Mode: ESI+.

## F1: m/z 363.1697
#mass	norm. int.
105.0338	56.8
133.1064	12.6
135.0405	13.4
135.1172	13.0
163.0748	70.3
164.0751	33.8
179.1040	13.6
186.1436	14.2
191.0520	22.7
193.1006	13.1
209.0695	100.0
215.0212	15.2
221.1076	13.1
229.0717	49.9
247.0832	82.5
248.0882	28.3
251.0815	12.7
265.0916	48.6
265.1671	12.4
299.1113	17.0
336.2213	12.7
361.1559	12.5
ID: Likely formula C22H22N2O3 ([M+H]+, ion C22H23N2O3+). Much of the strong signal is not assigned to this ion. It comes off at 263 s.

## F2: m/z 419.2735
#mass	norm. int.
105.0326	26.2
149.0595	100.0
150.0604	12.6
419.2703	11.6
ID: Tentative formulas, best first: C20H39N2O7+ (score 0.20, explains 52%). It comes off at 379 s.

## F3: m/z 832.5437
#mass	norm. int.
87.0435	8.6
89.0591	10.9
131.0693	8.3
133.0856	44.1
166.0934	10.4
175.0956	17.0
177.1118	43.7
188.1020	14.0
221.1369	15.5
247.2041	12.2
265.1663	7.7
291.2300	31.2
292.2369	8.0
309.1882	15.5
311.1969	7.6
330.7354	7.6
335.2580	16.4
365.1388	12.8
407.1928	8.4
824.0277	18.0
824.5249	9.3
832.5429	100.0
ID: Low-mass fragments fit 133.0856 C6H13O3+, 89.0591 C4H9O2+, 87.0435 C4H7O2+. It comes off at 414 s.

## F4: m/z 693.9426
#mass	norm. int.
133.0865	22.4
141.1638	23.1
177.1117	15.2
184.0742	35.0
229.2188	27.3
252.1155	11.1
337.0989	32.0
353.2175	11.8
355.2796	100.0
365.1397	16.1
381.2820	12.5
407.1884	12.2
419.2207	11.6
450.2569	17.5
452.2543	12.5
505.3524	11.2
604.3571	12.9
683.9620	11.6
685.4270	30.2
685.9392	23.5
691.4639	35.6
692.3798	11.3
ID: Low-mass fragments fit 141.1638 C10H21+. It comes off at 487 s.

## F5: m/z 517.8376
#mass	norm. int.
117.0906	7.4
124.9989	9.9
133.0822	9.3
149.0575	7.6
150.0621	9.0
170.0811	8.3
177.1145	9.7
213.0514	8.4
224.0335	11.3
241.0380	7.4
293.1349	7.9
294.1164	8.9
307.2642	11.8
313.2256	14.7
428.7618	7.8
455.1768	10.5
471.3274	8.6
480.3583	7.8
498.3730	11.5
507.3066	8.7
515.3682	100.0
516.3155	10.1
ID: Low-mass fragments fit 170.0811 C8H12NO3+. It comes off at 507 s.

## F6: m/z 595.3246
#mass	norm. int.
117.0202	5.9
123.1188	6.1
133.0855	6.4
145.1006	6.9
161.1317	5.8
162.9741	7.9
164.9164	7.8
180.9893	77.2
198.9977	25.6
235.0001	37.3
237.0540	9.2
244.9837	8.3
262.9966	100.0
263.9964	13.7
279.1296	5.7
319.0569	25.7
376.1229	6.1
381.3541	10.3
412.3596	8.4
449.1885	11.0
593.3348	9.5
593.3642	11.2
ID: Low-mass fragments fit 161.1317 C12H17+, 145.1006 C11H13+, 133.0855 C6H13O3+. It comes off at 522 s.

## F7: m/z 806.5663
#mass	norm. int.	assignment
146.9812	59.6	C2H5NaO4P+
184.0735	22.4
331.2149	11.5
333.2461	6.8
337.1006	20.7
365.1340	9.2
503.2981	5.8
531.3199	7.7	C29H49NaO5P+
601.5184	21.2	C39H69O4+
603.5333	9.3
623.4960	63.2
624.5092	44.0
625.5102	11.9
627.5256	9.0
747.4908	62.1	C41H73NaO8P+ (loss of C3H9N)
748.4963	23.6
749.5019	15.3
751.5264	10.4
789.5432	13.5
803.4803	7.1
804.5468	7.8
806.5693	100.0	C44H82NNaO8P+ precursor
ID: Best ion formula, uncertain: C44H82NNaO8P+. Likely class: Glycerophospholipids. It comes off at 535 s.

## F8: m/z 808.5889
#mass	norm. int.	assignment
115.0744	24.5	C6H11O2+
117.0922	30.9
137.1066	9.4	C8H13N2+
157.1217	22.9	C9H17O2+
175.1325	24.7	C9H19O3+
233.1715	25.9
234.1703	8.3	C11H24NO4+
273.2095	7.4
365.1342	47.8
366.1351	23.4
367.2736	7.9
389.2553	9.0
394.1931	7.7
447.2914	8.7
465.3671	13.0
487.3209	10.8
505.3367	8.1
564.3978	7.7
621.4219	11.5	C34H63NaO6P+
737.5167	15.5	C39H75N2NaO7P+ (loss of C4H9N)
806.5759	13.5
808.5936	100.0	C43H84N3NaO7P+ precursor
ID: Best ion formula, uncertain: C43H84N3NaO7P+. This ion alone may not settle the call. It comes off at 608 s.

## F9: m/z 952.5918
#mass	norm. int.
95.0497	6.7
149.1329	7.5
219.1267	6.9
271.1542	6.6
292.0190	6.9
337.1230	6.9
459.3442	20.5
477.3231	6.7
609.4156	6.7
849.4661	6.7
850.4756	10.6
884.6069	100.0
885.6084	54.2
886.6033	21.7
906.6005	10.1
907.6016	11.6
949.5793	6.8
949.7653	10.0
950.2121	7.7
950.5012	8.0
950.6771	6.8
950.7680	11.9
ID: Low-mass fragments fit 149.1329 C11H17+, 95.0497 C6H7O+. It comes off at 623 s.

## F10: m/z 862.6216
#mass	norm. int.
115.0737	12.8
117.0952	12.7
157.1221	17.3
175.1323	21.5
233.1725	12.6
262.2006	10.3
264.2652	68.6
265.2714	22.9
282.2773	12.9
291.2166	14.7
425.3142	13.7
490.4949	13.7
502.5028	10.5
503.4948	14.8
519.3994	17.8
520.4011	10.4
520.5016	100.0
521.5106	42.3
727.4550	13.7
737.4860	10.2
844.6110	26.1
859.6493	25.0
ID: The ion is C46H88NO13+. It comes off at 633 s.

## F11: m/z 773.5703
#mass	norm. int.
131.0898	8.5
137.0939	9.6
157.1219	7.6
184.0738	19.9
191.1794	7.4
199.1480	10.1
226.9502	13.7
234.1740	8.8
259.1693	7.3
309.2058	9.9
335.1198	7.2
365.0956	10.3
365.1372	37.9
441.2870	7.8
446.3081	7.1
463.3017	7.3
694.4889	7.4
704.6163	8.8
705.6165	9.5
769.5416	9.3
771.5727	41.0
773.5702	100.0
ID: Low-mass fragments fit 157.1219 C9H17O2+. It comes off at 705 s.

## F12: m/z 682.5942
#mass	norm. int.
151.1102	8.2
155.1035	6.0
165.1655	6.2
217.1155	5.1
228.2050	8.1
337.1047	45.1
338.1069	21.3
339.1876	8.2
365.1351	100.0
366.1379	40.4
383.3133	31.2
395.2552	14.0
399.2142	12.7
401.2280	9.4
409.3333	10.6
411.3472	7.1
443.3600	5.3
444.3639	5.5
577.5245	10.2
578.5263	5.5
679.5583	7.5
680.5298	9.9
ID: Best ion formula, uncertain: C41H80NO6+. It comes off at 709 s.

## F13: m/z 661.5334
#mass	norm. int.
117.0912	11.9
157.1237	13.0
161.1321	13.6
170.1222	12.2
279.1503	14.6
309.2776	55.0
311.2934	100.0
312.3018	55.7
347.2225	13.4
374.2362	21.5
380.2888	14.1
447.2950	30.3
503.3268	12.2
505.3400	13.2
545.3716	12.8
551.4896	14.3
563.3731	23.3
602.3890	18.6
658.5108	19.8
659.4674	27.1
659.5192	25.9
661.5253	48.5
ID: Best ion formula, uncertain: C39H74NaO6+. This ion alone may not settle the call. It comes off at 725 s.

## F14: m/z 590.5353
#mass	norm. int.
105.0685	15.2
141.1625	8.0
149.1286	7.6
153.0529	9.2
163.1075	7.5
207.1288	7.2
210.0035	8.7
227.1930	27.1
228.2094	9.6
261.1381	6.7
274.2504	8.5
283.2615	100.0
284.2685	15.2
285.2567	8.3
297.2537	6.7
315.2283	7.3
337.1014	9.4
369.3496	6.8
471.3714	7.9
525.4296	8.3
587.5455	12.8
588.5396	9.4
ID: Low-mass fragments fit 163.1075 C6H15N2O3+, 141.1625 C10H21+. It comes off at 737 s.

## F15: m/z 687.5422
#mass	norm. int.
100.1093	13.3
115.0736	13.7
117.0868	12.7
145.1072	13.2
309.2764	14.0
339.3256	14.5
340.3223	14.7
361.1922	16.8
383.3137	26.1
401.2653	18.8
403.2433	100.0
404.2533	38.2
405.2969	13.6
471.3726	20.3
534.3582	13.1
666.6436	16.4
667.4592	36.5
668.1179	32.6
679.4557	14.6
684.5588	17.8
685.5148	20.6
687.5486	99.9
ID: Low-mass fragments fit 145.1072 C5H13N4O+. It comes off at 743 s.

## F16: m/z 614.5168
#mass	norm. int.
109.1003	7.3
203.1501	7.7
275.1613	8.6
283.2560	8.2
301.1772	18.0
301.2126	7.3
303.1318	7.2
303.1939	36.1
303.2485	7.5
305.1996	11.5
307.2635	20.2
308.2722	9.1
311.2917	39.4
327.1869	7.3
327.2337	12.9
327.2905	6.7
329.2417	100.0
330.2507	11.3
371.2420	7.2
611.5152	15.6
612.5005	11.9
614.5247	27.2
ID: Best ion formula, uncertain: C38H70NaO4+. The selected precursor is its M+1 isotope peak. It comes off at 781 s.

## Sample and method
Organism: Homo sapiens
Instrument: maXis
Study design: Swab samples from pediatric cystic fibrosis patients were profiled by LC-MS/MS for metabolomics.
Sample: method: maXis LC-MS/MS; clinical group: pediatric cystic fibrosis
Data set: Pediatric CF samples
